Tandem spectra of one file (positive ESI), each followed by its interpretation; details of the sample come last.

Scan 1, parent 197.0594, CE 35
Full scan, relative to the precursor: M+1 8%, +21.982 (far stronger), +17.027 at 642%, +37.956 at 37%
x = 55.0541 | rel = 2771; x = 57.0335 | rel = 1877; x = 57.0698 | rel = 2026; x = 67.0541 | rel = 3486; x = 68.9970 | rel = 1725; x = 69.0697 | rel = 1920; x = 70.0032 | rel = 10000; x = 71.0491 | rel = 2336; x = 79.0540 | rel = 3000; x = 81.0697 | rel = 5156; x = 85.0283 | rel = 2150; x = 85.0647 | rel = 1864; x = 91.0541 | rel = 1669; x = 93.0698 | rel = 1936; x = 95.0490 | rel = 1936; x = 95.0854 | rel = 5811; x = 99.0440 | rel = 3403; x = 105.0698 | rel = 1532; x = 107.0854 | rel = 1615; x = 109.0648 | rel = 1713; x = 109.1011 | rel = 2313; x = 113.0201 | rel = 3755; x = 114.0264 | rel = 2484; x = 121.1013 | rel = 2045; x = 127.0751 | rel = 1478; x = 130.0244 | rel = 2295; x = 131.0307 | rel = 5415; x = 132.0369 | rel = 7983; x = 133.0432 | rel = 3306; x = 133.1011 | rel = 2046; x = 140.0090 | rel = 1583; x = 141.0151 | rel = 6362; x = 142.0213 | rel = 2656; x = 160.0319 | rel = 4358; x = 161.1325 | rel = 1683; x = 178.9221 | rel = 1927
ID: Fragments with one fitting formula: 91.0541 C7H7+, 85.0647 C5H9O+, 71.0491 C4H7O+, 57.0698 C4H9+, 57.0335 C3H5O+, 55.0541 C4H7+. Often a marker: 91.0541 (benzyl or tropylium); isomers are possible. Retention time: 106 s.

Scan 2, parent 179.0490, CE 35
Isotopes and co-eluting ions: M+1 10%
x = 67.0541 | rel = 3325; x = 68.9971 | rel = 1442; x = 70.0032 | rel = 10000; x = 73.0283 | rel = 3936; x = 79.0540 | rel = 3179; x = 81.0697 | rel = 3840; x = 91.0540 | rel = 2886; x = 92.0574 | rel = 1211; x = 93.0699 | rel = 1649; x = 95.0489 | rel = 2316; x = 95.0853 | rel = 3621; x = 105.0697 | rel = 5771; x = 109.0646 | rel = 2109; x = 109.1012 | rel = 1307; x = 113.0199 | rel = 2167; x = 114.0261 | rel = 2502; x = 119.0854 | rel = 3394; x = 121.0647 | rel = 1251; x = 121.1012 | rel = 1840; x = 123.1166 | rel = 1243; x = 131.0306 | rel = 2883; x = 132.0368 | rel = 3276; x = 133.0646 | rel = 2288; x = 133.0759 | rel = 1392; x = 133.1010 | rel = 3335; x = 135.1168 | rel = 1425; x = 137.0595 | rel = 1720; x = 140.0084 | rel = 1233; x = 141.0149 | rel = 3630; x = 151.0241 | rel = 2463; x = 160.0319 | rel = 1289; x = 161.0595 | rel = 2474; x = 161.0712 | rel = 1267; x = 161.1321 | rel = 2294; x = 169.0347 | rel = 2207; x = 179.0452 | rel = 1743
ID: Fragments with one fitting formula: 105.0697 C8H9+, 73.0283 C3H5O2+. Retention time: 106 s.

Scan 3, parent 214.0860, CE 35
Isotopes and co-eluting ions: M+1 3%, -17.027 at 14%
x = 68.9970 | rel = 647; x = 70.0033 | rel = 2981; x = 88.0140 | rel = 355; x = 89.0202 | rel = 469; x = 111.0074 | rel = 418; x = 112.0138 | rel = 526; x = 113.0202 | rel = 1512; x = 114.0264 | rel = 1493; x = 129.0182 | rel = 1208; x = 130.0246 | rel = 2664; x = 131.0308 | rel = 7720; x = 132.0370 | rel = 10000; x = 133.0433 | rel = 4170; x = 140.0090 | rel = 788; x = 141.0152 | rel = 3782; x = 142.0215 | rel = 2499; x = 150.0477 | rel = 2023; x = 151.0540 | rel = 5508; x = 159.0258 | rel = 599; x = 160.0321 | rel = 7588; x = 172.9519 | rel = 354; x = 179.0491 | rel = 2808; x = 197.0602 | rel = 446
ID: Precursor loses H2O + NH3 to 179.0491. Retention time: 106 s.

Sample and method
Source: Homo sapiens
Mass spectrometer: Thermo Orbitrap Fusion Lumos Tribrid
Material: pre-infusion CD19 CAR-T cells
Method: reversed-phase positive mode
Clinical group: leukemia
This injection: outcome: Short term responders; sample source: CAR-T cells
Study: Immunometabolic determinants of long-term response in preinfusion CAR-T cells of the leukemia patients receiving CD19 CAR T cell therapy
